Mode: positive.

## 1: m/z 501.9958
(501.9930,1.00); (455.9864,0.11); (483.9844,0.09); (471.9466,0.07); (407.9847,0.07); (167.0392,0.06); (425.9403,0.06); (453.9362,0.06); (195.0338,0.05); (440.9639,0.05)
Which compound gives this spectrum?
Reads as inorganic or metal-containing ion. Estimated probability 0.65. Retention 10.9 min.

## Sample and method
Organism or sample type: Burkholderia
Mass spectrometer: impact
Preparation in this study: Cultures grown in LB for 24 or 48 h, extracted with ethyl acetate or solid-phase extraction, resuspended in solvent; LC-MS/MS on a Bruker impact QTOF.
Medium: LB
Extract: ethyl acetate
Strain: Burkholderia cenocepacia J2315
Genotype: wild type
Title: Burkholderia trimethoprim LB
